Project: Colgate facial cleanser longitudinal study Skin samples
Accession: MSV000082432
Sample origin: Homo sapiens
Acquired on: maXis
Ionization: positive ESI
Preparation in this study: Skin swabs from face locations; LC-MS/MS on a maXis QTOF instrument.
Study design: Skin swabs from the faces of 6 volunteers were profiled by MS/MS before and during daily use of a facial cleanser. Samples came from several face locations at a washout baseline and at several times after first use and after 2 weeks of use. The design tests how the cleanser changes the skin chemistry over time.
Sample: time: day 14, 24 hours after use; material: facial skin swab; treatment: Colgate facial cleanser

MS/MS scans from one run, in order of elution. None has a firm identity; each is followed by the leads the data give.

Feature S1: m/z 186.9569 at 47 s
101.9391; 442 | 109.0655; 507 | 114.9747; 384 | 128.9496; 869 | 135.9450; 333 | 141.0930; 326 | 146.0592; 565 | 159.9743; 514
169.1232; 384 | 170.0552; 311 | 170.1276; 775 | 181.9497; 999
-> Reads as inorganic or metal-containing ion. This scan alone may not settle the call.

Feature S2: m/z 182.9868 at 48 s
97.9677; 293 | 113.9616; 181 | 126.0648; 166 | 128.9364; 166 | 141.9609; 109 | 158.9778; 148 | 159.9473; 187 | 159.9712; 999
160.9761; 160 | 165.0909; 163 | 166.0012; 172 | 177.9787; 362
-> Reads as inorganic or metal-containing ion.

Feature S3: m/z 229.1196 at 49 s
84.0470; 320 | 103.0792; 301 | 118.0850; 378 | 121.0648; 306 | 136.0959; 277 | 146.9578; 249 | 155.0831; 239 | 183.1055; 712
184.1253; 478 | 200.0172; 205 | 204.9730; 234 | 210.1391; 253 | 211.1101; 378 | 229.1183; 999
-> Ion formula C10H17N2O4+; adduct and structure open. This scan alone may not settle the call.

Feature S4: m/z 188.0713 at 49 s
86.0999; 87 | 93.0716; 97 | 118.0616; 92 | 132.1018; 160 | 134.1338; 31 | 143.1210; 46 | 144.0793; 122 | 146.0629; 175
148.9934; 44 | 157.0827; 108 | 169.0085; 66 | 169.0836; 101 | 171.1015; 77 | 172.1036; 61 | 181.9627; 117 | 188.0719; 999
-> Ion formula C11H10NO2+; adduct and structure open. This scan alone may not settle the call.

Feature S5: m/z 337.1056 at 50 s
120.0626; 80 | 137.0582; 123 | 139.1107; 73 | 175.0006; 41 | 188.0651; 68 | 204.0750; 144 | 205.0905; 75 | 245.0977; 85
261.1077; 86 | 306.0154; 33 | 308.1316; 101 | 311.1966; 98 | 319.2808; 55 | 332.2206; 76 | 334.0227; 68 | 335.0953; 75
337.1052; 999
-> Tentative composition C18H18NaO5+. This ion alone may not settle the call.

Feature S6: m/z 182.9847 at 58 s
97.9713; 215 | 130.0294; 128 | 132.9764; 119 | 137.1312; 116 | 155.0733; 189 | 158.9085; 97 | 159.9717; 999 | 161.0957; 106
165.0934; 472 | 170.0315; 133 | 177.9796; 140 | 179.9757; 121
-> Reads as inorganic or metal-containing ion. This scan alone may not settle the call.

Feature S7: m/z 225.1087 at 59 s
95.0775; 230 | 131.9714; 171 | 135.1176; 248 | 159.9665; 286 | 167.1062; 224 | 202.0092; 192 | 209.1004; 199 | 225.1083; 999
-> Tentative composition C10H18NaO4+. This scan alone may not settle the call.

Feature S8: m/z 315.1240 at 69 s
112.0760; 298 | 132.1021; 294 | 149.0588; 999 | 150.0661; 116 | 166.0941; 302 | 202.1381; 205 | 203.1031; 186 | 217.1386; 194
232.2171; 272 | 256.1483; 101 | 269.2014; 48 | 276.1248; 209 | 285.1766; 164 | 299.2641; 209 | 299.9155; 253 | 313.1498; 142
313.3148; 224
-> Tentative composition C18H19O5+. This scan alone may not settle the call. Much of the strong signal is not assigned to this ion.

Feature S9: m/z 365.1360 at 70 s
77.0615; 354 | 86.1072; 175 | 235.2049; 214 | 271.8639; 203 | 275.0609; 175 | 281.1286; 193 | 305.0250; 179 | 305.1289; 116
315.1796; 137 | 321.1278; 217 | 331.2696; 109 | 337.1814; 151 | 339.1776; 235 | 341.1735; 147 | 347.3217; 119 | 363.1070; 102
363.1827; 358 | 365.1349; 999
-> Tentative composition C20H22NaO5+. This ion alone may not settle the call. Much of the strong signal is not assigned to this ion.

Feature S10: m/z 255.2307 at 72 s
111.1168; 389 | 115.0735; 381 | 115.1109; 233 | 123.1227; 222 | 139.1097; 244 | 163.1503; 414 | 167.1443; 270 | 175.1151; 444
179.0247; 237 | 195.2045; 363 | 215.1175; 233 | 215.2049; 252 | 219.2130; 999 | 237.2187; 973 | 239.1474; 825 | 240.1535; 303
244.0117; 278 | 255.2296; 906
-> C16H31O2+; most likely C16H30O2 as [M+H]+. No structure assigned. Much of the strong signal is not assigned to this ion.

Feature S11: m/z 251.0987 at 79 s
97.0263; 213 "C3H6NaO2+" | 164.1526; 104 | 189.1646; 39 | 251.0992; 999 "C10H16N2NaO4+ precursor"
-> Tentative composition C10H16N2NaO4+. This scan alone may not settle the call.

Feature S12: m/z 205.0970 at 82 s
146.0597; 68 "C9H8NO+" | 188.0703; 999 "C11H10NO2+" | 189.0747; 125 | 205.0962; 369 "C11H13N2O2+ precursor"
-> Likely Tryptophan, NC(Cc1c[nH]c2ccccc12)C(=O)O (C11H12N2O2, [M+H]+). Class: Indoles and derivatives.
Chance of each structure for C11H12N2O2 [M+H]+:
  Tryptophan, NC(Cc1c[nH]c2ccccc12)C(=O)O (0.78)
  other (0.22)

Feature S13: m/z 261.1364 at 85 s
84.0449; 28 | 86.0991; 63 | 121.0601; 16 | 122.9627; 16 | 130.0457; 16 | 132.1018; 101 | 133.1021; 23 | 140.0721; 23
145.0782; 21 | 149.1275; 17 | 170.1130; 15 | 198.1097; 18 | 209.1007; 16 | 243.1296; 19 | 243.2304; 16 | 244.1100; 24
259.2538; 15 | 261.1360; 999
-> Precursor loses NH3 to 244.1100. Low-mass fragments fit 149.1275 C6H17N2O2+, 133.1021 C10H13+, 84.0449 C4H6NO+. Commonly read as 84.0449 (glutamate or glutamine fragment), though other structures fit. Formula: undetermined. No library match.

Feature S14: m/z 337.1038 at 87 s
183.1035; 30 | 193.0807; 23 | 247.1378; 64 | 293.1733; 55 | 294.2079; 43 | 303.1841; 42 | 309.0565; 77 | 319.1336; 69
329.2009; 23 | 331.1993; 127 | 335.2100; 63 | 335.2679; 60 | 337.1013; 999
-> Ion formula C18H18NaO5+; adduct and structure open. This ion alone may not settle the call.

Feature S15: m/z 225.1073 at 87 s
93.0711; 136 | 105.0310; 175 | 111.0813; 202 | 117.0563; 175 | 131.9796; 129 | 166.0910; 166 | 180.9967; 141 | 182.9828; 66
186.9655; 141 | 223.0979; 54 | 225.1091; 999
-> Tentative composition C10H18NaO4+. This scan alone may not settle the call.

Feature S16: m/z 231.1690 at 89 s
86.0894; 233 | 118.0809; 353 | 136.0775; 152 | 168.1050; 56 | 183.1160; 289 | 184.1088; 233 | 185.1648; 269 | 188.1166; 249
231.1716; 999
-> Tentative composition C11H23N2O3+. This scan alone may not settle the call.

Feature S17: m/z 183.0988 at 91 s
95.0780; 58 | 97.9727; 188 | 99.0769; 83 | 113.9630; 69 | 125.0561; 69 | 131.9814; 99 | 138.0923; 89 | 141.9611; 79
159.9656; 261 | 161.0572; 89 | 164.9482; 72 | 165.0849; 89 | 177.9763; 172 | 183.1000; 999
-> Reads as inorganic or metal-containing ion. This scan alone may not settle the call.

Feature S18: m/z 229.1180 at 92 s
102.0548; 131 "C4H8NO2+" | 114.9719; 101 | 116.0683; 163 | 149.1362; 117 | 155.1182; 106 "C8H15N2O+" | 163.9487; 154 | 183.1140; 992 "C9H15N2O2+" | 184.1131; 172
191.1608; 99 | 193.0919; 113 | 211.1078; 317 "C10H15N2O3+" | 229.1162; 999 "C10H17N2O4+ precursor"
-> C10H17N2O4+; most likely C10H16N2O4 as [M+H]+. No structure assigned. Class: Carboxylic acids and derivatives. This scan alone may not settle the call.
Chance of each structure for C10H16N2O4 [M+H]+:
  Pyroglutamylvaline, CC(C)C(NC(=O)C1CCC(=O)N1)C(=O)O (0.24)
  other (0.76)

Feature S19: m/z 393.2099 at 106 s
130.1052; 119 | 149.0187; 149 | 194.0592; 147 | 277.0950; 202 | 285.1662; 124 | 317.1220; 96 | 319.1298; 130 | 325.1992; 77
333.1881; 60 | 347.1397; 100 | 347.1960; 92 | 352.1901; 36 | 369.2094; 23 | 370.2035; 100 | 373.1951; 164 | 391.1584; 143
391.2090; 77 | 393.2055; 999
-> Tentative composition C16H34NaO9+. This ion alone may not settle the call.

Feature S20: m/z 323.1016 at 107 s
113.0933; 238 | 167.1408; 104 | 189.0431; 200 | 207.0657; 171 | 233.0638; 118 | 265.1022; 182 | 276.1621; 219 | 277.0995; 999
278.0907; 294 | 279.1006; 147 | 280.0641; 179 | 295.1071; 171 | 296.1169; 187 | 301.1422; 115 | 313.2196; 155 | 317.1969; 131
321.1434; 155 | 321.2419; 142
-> Tentative composition C18H15N2O4+.

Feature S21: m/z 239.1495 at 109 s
89.0584; 91 "C4H9O2+" | 109.0999; 9 "C8H13+" | 123.1216; 10 | 133.0868; 134 "C6H13O3+" | 134.0869; 21 | 151.0984; 13 | 171.0874; 6 | 177.1098; 109
178.1163; 13 | 195.1225; 23 "C8H19O5+" | 196.1239; 8 | 204.0267; 7 | 221.2233; 12 | 222.1413; 8 | 223.1578; 9 | 223.2128; 9
237.2245; 7 | 239.1494; 999 "C10H23O6+ precursor"
-> [M+H]+ of C10H22O6; a weak lead is pentaethylene glycol, OCCOCCOCCOCCOCCO or something close to it. This scan alone may not settle the call.
Chance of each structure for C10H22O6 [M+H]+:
  pentaethylene glycol, OCCOCCOCCOCCOCCO (0.16)
  other (0.84)

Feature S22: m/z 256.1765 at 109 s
89.0586; 47 "C4H9O2+" | 133.0841; 67 | 237.2256; 65 | 239.1490; 999 "C10H23O6+" | 240.1542; 141
-> Likely pentaethylene glycol, OCCOCCOCCOCCOCCO (C10H22O6, [M+NH4]+). This scan alone may not settle the call.
Chance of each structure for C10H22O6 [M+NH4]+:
  pentaethylene glycol, OCCOCCOCCOCCOCCO (0.78)
  other (0.22)

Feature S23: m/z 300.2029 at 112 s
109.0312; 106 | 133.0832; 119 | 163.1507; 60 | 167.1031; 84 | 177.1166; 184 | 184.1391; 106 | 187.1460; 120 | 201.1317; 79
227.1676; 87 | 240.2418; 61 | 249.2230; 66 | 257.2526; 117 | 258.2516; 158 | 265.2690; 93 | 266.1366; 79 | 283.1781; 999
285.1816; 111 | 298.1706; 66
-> Tentative composition C12H30NO7+. This scan alone may not settle the call.

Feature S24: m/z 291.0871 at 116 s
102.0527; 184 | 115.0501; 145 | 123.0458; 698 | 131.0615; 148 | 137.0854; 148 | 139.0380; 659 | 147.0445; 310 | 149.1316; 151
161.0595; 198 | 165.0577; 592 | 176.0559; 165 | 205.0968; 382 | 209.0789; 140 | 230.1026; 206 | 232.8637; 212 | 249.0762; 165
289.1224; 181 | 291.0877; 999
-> Ion formula C15H15O6+; adduct and structure open. Much of the strong signal is not assigned to this ion.

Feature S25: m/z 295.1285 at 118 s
129.0914; 197 "C7H13O2+" | 130.0553; 175 | 131.0681; 95 | 136.0748; 195 "C8H10NO+" | 151.0348; 97 "C3H7N2O5+" | 166.0865; 999 "C9H12NO2+" | 171.1427; 101 | 186.0896; 274 "C12H12NO+"
232.0930; 272 | 233.1058; 97 | 235.1182; 95 | 237.2221; 127 | 251.0843; 101 | 277.1565; 157 | 277.2183; 93 | 278.1017; 316 "C14H16NO5+"
293.0953; 107 | 295.1304; 769 "C14H19N2O5+ precursor"
-> Tentatively Glutamylphenylalanine, NC(CCC(=O)NC(Cc1ccccc1)C(=O)O)C(=O)O (C14H18N2O5, [M+H]+). Class: Carboxylic acids and derivatives.
Chance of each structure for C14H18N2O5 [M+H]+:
  Glutamylphenylalanine, NC(CCC(=O)NC(Cc1ccccc1)C(=O)O)C(=O)O (0.56)
  other (0.44)
